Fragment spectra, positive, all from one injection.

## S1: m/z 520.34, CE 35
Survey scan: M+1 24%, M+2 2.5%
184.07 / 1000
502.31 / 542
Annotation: Best ion formula, uncertain: C26H51NO7P+. This scan alone may not settle the call. Confidence 0.69. Eluted at 2328 s.

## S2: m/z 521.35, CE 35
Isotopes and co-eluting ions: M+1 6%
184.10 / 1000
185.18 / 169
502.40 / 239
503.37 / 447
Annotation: Tentatively the lipid LPC 18:2 (C26H50NO7P, [M+H]+). The selected precursor is its M+1 isotope peak. Confidence 0.59. Eluted at 2326 s.

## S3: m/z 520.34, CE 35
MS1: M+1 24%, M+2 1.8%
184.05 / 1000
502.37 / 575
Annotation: Tentatively the lipid LPC 18:2 (C26H50NO7P, [M+H]+). This scan alone may not settle the call. Confidence 0.65. Eluted at 2325 s.

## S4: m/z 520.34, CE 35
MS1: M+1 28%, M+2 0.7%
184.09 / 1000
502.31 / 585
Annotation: Tentatively the lipid LPC 18:2 (C26H50NO7P, [M+H]+). This scan alone may not settle the call. Confidence 0.67. Eluted at 2331 s.

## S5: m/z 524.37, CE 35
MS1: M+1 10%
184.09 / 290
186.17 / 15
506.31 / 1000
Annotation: Best ion formula, uncertain: C26H55NO7P+. This scan alone may not settle the call. Eluted at 2327 s.

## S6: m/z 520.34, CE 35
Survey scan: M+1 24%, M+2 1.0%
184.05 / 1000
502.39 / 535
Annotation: C26H51NO7P+; most likely C26H50NO7P as [M+H]+. No structure assigned. Class: Glycerophospholipids. This scan alone may not settle the call. Confidence 0.73. Eluted at 2323 s.

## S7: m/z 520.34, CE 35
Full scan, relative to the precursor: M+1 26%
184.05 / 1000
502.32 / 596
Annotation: Tentatively the lipid LPC 18:2 (C26H50NO7P, [M+H]+). This scan alone may not settle the call. Confidence 0.65. Eluted at 2326 s.

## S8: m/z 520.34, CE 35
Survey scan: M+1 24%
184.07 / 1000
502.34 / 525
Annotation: Best ion formula, uncertain: C26H51NO7P+. Class: Glycerophospholipids. Confidence 0.68. Eluted at 2329 s.

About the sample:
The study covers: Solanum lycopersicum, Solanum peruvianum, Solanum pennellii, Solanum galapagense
Mass spectrometer: LTQ-FT (Thermo Fisher Scientific)
Sample metadata: organism: Solanum lycopersicum; tissue: fruit; cultivar: Micro-Tom
Project: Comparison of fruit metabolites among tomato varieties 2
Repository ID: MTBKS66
